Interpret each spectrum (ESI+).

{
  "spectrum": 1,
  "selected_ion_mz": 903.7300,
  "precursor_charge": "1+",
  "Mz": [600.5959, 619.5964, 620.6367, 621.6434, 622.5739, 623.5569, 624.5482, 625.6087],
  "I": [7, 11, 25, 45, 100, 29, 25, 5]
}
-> Composition C57H98NaO6+; not identified further. The selected precursor is its M+2 isotope peak. Elutes at 1612 s.

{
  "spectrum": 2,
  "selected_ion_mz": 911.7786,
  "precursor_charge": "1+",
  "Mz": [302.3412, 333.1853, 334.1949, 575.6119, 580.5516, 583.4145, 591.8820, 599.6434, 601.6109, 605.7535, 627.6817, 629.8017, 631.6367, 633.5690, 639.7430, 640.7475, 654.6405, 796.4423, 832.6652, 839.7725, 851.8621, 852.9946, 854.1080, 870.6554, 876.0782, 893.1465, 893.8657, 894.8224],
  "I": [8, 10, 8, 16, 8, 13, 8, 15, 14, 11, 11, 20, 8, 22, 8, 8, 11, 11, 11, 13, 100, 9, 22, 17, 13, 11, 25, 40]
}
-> Ion formula probably C57H103N2O6+. Another ion of the same compound would help confirm this. Elutes at 1608 s.

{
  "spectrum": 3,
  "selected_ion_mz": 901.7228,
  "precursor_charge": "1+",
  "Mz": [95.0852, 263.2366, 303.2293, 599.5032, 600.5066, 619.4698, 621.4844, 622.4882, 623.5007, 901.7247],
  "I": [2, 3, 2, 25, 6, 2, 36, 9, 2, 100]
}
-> Assigned ions: 599.5032 C39H67O4+, 263.2366 C18H31O+. Ion formula probably C57H98NaO6+. Elutes at 1610 s.

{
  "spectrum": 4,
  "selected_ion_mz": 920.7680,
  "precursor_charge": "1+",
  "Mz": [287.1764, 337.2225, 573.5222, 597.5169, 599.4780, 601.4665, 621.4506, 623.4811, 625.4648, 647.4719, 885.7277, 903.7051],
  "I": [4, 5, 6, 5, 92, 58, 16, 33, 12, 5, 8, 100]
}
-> Main product ions: 621.4506 C40H61O5+, 573.5222 C38H69O3+. Ion formula probably C59H102NO6+. Some main peaks are unassigned, so the spectrum may be mixed. Elutes at 1606 s.

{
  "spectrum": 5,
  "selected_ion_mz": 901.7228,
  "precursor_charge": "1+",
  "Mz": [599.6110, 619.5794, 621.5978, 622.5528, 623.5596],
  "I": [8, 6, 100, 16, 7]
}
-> Ion formula probably C57H98NaO6+. Elutes at 1610 s.

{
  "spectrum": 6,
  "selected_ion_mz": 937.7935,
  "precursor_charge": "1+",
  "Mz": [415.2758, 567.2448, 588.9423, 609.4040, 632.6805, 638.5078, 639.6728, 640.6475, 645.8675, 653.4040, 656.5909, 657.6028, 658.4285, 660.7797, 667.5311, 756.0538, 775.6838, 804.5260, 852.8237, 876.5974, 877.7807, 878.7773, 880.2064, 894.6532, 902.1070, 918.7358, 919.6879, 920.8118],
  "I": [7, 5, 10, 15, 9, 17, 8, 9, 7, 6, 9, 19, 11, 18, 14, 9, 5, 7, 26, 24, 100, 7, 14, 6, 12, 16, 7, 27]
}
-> Ion formula probably C59H105N2O6+. Another ion of the same compound would help confirm this. Elutes at 1610 s.

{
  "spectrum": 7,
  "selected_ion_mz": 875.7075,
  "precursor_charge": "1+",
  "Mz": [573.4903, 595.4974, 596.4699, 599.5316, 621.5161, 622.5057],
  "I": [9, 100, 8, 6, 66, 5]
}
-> Composition C55H96NaO6+; not identified further. A better scan would help confirm this. Elutes at 1606 s.

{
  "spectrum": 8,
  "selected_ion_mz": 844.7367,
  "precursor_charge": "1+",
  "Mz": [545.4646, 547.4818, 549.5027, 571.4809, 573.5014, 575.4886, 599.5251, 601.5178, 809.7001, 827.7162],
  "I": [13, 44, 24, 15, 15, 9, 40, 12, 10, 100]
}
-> Assigned ions: 601.5178 C39H69O4+, 599.5251 C36H71O6+. Composition C53H98NO6+; not identified further. Elutes at 1610 s.

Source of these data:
Organism: Homo sapiens
Instrument: LTQ Velos ETD
Run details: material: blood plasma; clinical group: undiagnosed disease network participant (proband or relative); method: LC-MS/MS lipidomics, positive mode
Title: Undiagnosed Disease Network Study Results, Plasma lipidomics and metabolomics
